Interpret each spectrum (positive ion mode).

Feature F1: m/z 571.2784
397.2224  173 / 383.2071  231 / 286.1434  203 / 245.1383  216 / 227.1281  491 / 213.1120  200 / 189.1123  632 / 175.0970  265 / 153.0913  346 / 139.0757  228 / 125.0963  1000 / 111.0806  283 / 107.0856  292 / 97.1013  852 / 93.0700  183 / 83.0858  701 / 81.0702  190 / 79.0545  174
Small ions: 153.0913 C9H13O2+, 139.0757 C8H11O2+, 125.0963 C8H13O+, 111.0806 C7H11O+, 107.0856 C8H11+, 97.1013 C7H13+, 93.0700 C7H9+, 83.0858 C6H11+, 81.0702 C6H9+, 79.0545 C6H7+. No confident formula. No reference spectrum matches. Retention time: 5.0 min.

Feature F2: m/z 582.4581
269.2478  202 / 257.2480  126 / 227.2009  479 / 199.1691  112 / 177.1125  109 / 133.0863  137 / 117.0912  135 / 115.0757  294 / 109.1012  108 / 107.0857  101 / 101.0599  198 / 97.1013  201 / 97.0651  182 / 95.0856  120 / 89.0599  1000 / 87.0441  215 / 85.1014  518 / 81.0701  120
C30H64NO9+; most likely C30H60O9 as [M+NH4]+. No structure assigned. Retention time: 7.2 min.
Chance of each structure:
0.08 C=COCCOCCOCCOCCOCCOCCOCCOCCOCCCCCCCCCCCC as [M+NH4]+
0.08 CCCCCCCCCCCCOCCOCCOCCOCCOCCOCCOCCOCCOCCN as [M+H]+
0.03 CCCCCCCCCCCCOCCOCCOCCOCCOCCOCCOCC1COC(C)(C)O1 as [M+NH4]+ (in silico)
0.81 none of these
Fragment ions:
81.0701 = C6H9+
85.1014 = C6H13+
87.0441 = C4H7O2+
89.0599 = C4H9O2+
95.0856 = C7H11+
97.0651 = C6H9O+
97.1013 = C7H13+
101.0599 = C5H9O2+
107.0857 = C8H11+
109.1012 = C8H13+
115.0757 = C6H11O2+
117.0912 = C6H13O2+
133.0863 = C6H13O3+
177.1125 = C8H17O4+
199.1691 = C12H23O2+
227.2009 = C14H27O2+
257.2480 = C16H33O2+
269.2478 = C17H33O2+

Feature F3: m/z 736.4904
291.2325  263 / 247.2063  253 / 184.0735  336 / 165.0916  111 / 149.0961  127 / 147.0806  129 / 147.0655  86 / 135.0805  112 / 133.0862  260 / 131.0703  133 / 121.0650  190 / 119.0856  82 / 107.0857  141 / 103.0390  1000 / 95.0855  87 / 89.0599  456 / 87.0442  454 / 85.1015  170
Small ions: 165.0916 C10H13O2+, 149.0961 C10H13O+, 147.0655 C6H11O4+, 135.0805 C9H11O+, 133.0862 C6H13O3+, 131.0703 C6H11O3+, 121.0650 C8H9O+, 119.0856 C9H11+, 107.0857 C8H11+, 103.0390 C4H7O3+, 95.0855 C7H11+, 89.0599 C4H9O2+, 87.0442 C4H7O2+, 85.1015 C6H13+. Often a marker: 133.0862 (polyethylene glycol unit), 89.0599 (polyethylene glycol unit); isomers are possible. No confident formula. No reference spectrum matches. Retention time: 6.4 min.

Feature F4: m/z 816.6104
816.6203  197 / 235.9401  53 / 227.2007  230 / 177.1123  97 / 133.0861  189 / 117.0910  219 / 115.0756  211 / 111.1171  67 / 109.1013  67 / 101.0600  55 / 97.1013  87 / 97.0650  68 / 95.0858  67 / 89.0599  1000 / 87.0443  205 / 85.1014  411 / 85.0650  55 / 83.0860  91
Small ions: 133.0861 C6H13O3+, 117.0910 C6H13O2+, 115.0756 C6H11O2+, 111.1171 C8H15+, 109.1013 C8H13+, 101.0600 C5H9O2+, 97.1013 C7H13+, 97.0650 C6H9O+, 95.0858 C7H11+, 89.0599 C4H9O2+, 87.0443 C4H7O2+, 85.1014 C6H13+, 85.0650 C5H9O+, 83.0860 C6H11+. Often a marker: 133.0861 (polyethylene glycol unit), 89.0599 (polyethylene glycol unit); isomers are possible. No confident formula. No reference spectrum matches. Retention time: 7.2 min.

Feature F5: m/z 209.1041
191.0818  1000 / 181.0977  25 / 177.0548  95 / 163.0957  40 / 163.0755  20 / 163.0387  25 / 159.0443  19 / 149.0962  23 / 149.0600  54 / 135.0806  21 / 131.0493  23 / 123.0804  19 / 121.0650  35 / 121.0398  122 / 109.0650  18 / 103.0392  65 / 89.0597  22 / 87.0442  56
Small ions: 103.0392 C4H7O3+, 87.0442 C4H7O2+. No confident formula. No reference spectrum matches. Retention time: 0.6 min.

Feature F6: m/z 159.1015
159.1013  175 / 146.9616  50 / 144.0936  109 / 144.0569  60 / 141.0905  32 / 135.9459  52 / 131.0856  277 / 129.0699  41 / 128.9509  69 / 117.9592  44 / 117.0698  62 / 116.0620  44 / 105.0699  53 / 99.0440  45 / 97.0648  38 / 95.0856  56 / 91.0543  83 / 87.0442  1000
C8H15O3+; most likely C8H14O3 as [M+H]+. No structure assigned. Retention time: 2.2 min.
Fragment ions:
87.0442 = C4H7O2+ loss of C4H8O
91.0543 = C7H7+ loss of CH8O3
95.0856 = C7H11+ loss of CH2O2 + H2O
99.0440 = C5H7O2+ loss of C3H8O
105.0699 = C8H9+ loss of 3 H2O
159.1013 = C8H15O3+ (precursor)

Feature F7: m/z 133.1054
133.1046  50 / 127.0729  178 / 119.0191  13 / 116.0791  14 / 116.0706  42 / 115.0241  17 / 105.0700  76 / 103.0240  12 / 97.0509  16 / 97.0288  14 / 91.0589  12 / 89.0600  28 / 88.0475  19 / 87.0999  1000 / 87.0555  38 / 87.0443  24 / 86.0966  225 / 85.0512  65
The ion is C6H14NO2+. What was isolated is the M+1 isotope of that ion. Retention time: 0.4 min.

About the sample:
Study organism: Homo sapiens
Mass spectrometer: Q Exactive
Setting: house
Material: surface swab
Extract: ethanol
Project: Homechem LCMS data
Keywords: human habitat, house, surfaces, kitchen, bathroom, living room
